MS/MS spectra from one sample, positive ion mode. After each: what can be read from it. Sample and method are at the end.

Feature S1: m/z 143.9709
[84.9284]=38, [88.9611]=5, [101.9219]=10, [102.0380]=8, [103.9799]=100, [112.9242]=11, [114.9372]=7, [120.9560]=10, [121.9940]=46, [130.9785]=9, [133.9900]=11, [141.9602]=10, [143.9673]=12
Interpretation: Likely inorganic or metal-containing ion. RT 245 s.

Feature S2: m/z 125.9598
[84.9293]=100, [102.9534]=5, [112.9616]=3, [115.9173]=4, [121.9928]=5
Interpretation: Likely inorganic or metal-containing ion. RT 245 s.

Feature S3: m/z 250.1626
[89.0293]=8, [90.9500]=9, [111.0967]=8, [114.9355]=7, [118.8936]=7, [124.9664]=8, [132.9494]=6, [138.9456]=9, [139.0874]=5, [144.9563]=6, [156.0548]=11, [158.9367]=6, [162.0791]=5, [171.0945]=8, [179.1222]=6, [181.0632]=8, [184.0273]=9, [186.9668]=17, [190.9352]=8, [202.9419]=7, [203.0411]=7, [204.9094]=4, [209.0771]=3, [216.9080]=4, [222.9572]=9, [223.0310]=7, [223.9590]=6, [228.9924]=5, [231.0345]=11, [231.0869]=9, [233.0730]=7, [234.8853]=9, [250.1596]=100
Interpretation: Not annotated. RT 258 s.

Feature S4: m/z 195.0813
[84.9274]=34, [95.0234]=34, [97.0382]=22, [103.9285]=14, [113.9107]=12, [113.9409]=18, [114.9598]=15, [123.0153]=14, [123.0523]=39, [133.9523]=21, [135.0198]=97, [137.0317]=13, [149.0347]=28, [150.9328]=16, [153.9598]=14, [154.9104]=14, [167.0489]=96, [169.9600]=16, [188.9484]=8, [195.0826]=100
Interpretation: Losses from the precursor: C2H4 to 167.0489. RT 300 s.

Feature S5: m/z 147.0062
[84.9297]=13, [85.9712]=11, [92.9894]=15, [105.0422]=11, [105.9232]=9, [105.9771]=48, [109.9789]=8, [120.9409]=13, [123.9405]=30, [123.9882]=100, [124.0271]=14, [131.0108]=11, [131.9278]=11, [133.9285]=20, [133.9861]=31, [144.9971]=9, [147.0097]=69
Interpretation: Likely inorganic or metal-containing ion. RT 309 s.

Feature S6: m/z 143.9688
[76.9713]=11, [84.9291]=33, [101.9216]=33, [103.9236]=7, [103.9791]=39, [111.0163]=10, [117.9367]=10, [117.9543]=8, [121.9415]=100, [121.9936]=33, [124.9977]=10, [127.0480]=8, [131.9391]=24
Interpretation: Likely inorganic or metal-containing ion. RT 326 s.

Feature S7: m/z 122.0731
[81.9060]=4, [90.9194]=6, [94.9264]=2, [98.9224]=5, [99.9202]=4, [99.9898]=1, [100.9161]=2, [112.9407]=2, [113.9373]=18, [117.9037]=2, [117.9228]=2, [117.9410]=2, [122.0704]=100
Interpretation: Likely inorganic or metal-containing ion. RT 335 s.

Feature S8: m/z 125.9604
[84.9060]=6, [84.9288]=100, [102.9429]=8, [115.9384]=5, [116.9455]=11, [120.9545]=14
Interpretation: Likely inorganic or metal-containing ion. RT 353 s.

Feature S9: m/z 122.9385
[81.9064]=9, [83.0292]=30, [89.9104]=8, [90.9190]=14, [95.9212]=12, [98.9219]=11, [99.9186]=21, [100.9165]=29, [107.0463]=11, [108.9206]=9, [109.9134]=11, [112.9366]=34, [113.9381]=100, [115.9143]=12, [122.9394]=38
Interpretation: Likely inorganic or metal-containing ion. RT 369 s.

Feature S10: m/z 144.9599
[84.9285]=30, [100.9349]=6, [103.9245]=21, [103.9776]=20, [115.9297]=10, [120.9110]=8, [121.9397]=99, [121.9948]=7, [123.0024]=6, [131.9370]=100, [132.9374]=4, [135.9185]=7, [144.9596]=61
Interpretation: Likely inorganic or metal-containing ion. RT 382 s.

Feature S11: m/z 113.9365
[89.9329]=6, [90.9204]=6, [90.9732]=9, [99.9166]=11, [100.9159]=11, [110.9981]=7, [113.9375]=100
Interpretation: Likely inorganic or metal-containing ion. RT 385 s.

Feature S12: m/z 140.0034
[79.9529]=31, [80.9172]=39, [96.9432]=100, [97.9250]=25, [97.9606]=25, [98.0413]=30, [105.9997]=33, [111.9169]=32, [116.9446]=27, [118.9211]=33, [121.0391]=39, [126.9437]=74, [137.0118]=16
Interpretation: Likely inorganic or metal-containing ion. RT 400 s.

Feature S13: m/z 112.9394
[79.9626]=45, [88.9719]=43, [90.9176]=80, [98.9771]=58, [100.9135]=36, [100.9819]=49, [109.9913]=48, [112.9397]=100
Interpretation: Likely inorganic or metal-containing ion. RT 400 s.

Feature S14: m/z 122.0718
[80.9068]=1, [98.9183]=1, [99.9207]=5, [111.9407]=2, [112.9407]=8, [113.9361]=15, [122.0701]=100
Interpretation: Likely inorganic or metal-containing ion. RT 412 s.

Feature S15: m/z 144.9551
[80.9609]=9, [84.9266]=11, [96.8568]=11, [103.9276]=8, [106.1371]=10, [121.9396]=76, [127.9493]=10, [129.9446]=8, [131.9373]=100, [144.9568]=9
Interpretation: Likely inorganic or metal-containing ion. RT 413 s.

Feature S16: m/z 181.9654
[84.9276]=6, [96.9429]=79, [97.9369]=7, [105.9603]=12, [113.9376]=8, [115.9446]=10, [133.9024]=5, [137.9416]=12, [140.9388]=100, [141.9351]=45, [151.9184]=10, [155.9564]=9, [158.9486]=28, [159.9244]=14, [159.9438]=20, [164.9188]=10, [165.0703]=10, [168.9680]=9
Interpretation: Likely inorganic or metal-containing ion. RT 432 s.

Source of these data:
Instrument: maXis
Run type: blank
Title: 20200205 FecalKit LCMS Evaluation
